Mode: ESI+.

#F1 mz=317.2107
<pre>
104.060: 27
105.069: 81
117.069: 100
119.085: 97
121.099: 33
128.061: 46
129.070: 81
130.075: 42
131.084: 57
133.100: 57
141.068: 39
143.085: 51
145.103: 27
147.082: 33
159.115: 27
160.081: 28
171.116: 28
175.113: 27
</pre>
C20H29O3+; most likely C20H28O3 as [M+H]+. No structure assigned. Retention time: 6.4 min.
Ranked candidates for C20H28O3 [M+H]+: CCC=CCC=CC=CC=CC1OC(=O)CCCC=CCC1O: 4% | CCC=CCC1C(=O)C=CC1CC=CCC=CCCCC(=O)O: 4% | CCC1OC(=O)CCCC=CCC=CCC=CC2C1CC1OC12: 3% | Topsentolide A2, CCC=CCC=CCC1OC1C=CC1CC=CCCCC(=O)O1: 3% | something else: 86%
Annotated peaks: 105.069 = C8H9+ | 117.069 = C9H9+ | 119.085 = C9H11+ (C11H18O3 lost) | 121.099 = C9H13+ (C11H16O3 lost) | 129.070 = C10H9+ (C10H20O3 lost) | 131.084 = C10H11+ (C10H18O3 lost) | 133.100 = C10H13+ (C10H16O3 lost) | 141.068 = C11H9+ (C9H20O3 lost) | 143.085 = C11H11+ (C9H18O3 lost) | 145.103 = C11H13+ (C9H16O3 lost) | 147.082 = C10H11O+ (C10H18O2 lost) | 171.116 = C13H15+ (C7H14O3 lost) | 175.113 = C12H15O+ (C8H14O2 lost)

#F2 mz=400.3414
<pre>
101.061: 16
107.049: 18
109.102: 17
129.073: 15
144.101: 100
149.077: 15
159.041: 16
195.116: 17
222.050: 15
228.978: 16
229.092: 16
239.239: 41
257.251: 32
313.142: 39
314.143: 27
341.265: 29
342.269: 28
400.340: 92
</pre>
The ion is C23H46NO4+. Retention time: 6.5 min.

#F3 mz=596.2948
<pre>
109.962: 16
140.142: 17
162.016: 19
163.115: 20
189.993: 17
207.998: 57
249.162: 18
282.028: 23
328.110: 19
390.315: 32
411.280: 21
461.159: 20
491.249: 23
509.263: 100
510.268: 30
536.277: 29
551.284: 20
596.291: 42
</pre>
Best ion formula, uncertain: C28H48NNaO9P+. A better scan would help confirm this. Retention time: 6.5 min.
Annotated peaks: 140.142 = C9H18N+ | 207.998 = C3H8NNaO6P+ | 328.110 = C9H24NNaO8P+ | 596.291 = precursor

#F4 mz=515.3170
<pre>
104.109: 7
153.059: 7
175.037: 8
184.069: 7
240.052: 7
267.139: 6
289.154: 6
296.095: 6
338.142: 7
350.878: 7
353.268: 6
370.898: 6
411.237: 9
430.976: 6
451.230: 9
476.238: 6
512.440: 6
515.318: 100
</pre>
Best ion formula, uncertain: C25H48NaO9+. This ion alone may not settle the call. Retention time: 6.6 min.

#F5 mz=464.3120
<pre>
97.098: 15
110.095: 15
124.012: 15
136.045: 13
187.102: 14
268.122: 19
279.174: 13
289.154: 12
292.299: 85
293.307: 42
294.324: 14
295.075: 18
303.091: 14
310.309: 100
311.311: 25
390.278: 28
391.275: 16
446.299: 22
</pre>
Best ion formula, uncertain: C23H47NO6P+. Retention time: 6.6 min.
Annotated peaks: 110.095 = C7H12N+ | 279.174 = C13H28O4P+ (C10H19NO2 lost) | 289.154 = C14H26O4P+ (C9H21NO2 lost) | 292.299 = C20H38N+ (C3H9O6P lost) | 310.309 = C20H40NO+ (C3H7O5P lost) | 390.278 = C20H41NO4P+ (C3H6O2 lost) | 446.299 = C23H45NO5P+ (H2O lost)

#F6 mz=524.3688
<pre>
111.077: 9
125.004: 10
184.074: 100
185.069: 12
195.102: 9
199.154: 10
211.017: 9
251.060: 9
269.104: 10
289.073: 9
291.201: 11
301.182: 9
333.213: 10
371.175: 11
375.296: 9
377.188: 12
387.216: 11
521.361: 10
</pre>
Best ion formula, uncertain: C26H55NO7P+. Retention time: 6.7 min.
Annotated peaks: 195.102 = C11H15O3+

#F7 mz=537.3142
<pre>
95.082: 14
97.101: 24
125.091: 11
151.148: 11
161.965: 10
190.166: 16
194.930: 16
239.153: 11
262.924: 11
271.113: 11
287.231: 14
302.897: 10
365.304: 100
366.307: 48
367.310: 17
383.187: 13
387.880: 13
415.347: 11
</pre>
Tentatively the lipid LPG 20:2 (C26H49O9P, [M+H]+). Retention time: 6.9 min.
Annotated peaks: 97.101 = C7H13+ | 151.148 = C11H19+ | 365.304 = C23H41O3+ (C3H9O6P lost) | 383.187 = C16H32O8P+ (C10H18O lost)

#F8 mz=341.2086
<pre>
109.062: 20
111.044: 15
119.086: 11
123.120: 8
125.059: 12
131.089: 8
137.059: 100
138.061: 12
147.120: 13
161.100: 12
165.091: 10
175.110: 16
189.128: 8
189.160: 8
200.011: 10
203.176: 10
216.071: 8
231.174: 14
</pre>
Best ion formula, uncertain: C20H30NaO3+. This ion alone may not settle the call. Retention time: 6.9 min.
Annotated peaks: 109.062 = C5H10NaO+ | 111.044 = C6H7O2+ | 119.086 = C9H11+ | 125.059 = C7H9O2+ | 137.059 = C8H9O2+ | 165.091 = C10H13O2+ (C10H17NaO lost) | 189.128 = C13H17O+ (C7H13NaO2 lost)

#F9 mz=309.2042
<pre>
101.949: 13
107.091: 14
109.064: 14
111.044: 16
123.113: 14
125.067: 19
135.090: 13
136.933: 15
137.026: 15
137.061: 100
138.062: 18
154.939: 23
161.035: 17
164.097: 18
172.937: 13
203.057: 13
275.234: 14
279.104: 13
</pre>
Best ion formula, uncertain: C18H29O4+. A better scan would help confirm this. Much of the strong signal is not assigned to this ion. Retention time: 6.9 min.

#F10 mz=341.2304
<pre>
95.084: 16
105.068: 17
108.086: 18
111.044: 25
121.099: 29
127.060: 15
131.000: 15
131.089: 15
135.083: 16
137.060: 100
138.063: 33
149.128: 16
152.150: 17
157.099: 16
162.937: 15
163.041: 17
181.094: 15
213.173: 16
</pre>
Best ion formula, uncertain: C19H33O5+. A better scan would help confirm this. Much of the strong signal is not assigned to this ion. Retention time: 6.9 min.

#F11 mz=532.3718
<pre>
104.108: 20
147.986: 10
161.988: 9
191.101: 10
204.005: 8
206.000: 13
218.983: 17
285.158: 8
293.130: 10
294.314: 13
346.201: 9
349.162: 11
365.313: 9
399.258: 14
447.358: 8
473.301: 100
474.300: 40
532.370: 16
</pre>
Best ion formula, uncertain: C26H56NNaO6P+. Class: Glycerophospholipids. Retention time: 7.0 min.
Annotated peaks: 104.108 = C5H14NO+ | 285.158 = C13H27NaO3P+ | 294.314 = C20H40N+ | 447.358 = C25H52O4P+ (CH4NNaO2 lost) | 473.301 = C23H47NaO6P+ (C3H9N lost) | 474.300 = C22H46NNaO6P+ (C4H10 lost) | 532.370 = precursor

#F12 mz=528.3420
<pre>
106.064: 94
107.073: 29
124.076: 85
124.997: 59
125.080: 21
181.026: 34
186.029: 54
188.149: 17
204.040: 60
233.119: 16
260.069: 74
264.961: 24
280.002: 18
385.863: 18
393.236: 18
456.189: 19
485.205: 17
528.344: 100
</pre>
Best ion formula, uncertain: C28H51NO6P+. Retention time: 7.1 min.
Ranked candidates for C28H50NO6P [M+H]+: CCCCCCCCCCCCCCCCCC1OCC(COP(=O)([O-])OCC[n+]2ccccc2)O1: 44% | something else: 56%
Annotated peaks: 106.064 = C7H8N+ | 124.076 = C7H10NO+ | 181.026 = C5H10O5P+ | 204.040 = C7H11NO4P+ | 233.119 = C14H17O3+ | 393.236 = C19H38O6P+ (C9H13N lost) | 528.344 = precursor

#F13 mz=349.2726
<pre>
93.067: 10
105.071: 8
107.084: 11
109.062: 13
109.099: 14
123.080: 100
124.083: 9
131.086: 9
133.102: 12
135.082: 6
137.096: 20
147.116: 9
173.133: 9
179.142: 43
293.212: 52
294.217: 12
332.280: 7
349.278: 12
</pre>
C22H37O3+; most likely C22H36O3 as [M+H]+. No structure assigned. Retention time: 7.1 min.
Ranked candidates for C22H36O3 [M+H]+: CCCC=Cc1oc(CCCCCCCCCCC(=O)O)c(C)c1C: 30% | something else: 70%
Annotated peaks: 105.071 = C8H9+ | 107.084 = C8H11+ | 109.099 = C8H13+ | 123.080 = C8H11O+ | 131.086 = C10H11+ | 133.102 = C10H13+ | 135.082 = C9H11O+ | 137.096 = C9H13O+ | 147.116 = C11H15+ | 173.133 = C13H17+ (C9H20O3 lost) | 179.142 = C12H19O+ (C10H18O2 lost) | 293.212 = C18H29O3+ (C4H8 lost) | 349.278 = precursor

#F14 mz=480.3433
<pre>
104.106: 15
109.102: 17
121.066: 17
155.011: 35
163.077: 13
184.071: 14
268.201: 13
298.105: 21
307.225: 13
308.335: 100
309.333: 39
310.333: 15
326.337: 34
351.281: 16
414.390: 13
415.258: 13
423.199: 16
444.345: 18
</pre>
Best ion formula, uncertain: C24H51NO6P+. A better scan would help confirm this. Retention time: 7.3 min.

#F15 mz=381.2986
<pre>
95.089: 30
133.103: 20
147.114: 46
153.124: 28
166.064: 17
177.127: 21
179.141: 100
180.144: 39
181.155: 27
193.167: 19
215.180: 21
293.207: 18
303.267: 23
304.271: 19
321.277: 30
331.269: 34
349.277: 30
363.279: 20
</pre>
Best ion formula, uncertain: C23H41O4+. Much of the strong signal is not assigned to this ion. Retention time: 7.3 min.

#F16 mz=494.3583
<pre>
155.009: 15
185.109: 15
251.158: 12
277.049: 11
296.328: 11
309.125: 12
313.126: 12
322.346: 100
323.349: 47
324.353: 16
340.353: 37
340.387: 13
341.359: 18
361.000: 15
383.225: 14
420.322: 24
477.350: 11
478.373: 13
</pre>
Tentatively the lipid LPE O-20:1 (C25H52NO6P, [M+H]+). Retention time: 7.6 min.

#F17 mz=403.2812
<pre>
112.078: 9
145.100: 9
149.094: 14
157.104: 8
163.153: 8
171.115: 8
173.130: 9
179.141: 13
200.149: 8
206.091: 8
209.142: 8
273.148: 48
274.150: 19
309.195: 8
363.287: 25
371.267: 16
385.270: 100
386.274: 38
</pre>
Best ion formula, uncertain: C23H40NaO4+. Retention time: 8.0 min.
Annotated peaks: 273.148 = C15H22NaO3+ (C8H18O lost) | 385.270 = C23H38NaO3+ (H2O lost)

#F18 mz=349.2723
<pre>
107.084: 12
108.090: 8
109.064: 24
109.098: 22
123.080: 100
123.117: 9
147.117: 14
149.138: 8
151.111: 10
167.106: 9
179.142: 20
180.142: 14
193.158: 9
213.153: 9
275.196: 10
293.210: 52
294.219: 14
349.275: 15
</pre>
Best ion formula, uncertain: C22H37O3+. Retention time: 8.0 min.
Annotated peaks: 107.084 = C8H11+ | 109.064 = C7H9O+ | 123.080 = C8H11O+ | 123.117 = C9H15+ | 147.117 = C11H15+ | 151.111 = C10H15O+ (C12H22O2 lost) | 167.106 = C10H15O2+ (C12H22O lost) | 179.142 = C12H19O+ (C10H18O2 lost) | 193.158 = C13H21O+ (C9H16O2 lost) | 293.210 = C18H29O3+ (C4H8 lost) | 349.275 = precursor

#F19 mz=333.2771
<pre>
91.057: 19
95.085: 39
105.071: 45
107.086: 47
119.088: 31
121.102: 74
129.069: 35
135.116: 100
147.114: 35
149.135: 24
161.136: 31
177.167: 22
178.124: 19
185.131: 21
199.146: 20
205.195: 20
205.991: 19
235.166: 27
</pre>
The ion is C22H37O2+. Much of the strong signal is not assigned to this ion. Retention time: 8.4 min.

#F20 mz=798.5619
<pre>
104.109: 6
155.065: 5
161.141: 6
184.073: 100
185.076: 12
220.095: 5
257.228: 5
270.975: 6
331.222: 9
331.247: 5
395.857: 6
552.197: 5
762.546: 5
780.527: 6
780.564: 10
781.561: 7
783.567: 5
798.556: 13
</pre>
C44H81NO9P+; most likely C44H80NO9P as [M+H]+. No structure assigned. Retention time: 8.5 min.
Annotated peaks: 184.073 = C5H15NO4P+ | 220.095 = C12H14NO3+ | 257.228 = C19H29+ | 331.247 = C18H35O5+ | 762.546 = C44H77NO7P+ (2 H2O lost) | 798.556 = precursor

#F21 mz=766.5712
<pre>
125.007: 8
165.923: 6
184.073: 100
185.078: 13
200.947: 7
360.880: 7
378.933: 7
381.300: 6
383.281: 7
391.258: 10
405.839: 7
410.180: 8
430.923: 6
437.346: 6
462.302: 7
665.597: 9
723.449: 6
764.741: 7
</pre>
Best ion formula, uncertain: C44H81NO7P+. Class: Glycerophospholipids. Retention time: 8.6 min.
Annotated peaks: 184.073 = C5H15NO4P+ | 381.300 = C23H41O4+ | 462.302 = C23H45NO6P+

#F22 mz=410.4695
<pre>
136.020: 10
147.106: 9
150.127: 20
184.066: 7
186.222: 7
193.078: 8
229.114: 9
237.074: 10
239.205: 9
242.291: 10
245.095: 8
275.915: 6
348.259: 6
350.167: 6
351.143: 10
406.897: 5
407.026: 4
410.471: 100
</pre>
Best ion formula, uncertain: C28H60N+. A better scan would help confirm this. Retention time: 8.6 min.

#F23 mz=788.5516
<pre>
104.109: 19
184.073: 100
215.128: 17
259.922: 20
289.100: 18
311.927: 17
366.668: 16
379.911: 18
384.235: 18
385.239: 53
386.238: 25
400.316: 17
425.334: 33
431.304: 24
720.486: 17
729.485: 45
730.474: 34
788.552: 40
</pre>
Best ion formula, uncertain: C44H80NNaO7P+. This ion alone may not settle the call. Retention time: 8.7 min.
Annotated peaks: 729.485 = C41H71NaO7P+ (C3H9N lost) | 730.474 = C40H70NNaO7P+ (C4H10 lost) | 788.552 = precursor

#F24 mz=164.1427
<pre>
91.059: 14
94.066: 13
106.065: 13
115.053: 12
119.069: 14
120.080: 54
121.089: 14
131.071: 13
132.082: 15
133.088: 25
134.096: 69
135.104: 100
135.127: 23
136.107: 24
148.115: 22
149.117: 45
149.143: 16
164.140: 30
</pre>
C11H18N+; most likely C11H17N as [M+H]+. No structure assigned. A better scan would help confirm this. Retention time: 8.9 min.
Annotated peaks: 94.066 = C6H8N+ (C5H10 lost) | 106.065 = C7H8N+ (C4H10 lost) | 120.080 = C8H10N+ (C3H8 lost) | 134.096 = C9H12N+ (C2H6 lost)

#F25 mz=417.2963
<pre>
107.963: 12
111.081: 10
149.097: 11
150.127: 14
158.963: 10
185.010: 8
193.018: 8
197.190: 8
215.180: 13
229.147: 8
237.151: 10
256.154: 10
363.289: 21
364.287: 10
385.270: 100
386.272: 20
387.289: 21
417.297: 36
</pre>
Best ion formula, uncertain: C24H42NaO4+. A better scan would help confirm this. Retention time: 9.0 min.
Annotated peaks: 111.081 = C7H11O+ | 149.097 = C10H13O+ | 197.190 = C13H25O+ | 215.180 = C16H23+ | 237.151 = C14H21O3+ (C10H21NaO lost) | 385.270 = C23H38NaO3+ (CH4O lost) | 387.289 = C23H40NaO3+ (CH2O lost)

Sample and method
Organism: Acropora yongei
Instrument: maXis
Material: coral tissue extract
Extract: 70% methanol
Method: C18 UPLC, positive ESI, maXis Q-TOF
Dataset: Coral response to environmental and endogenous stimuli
Keywords: coral, bleaching, growth, ontogeny
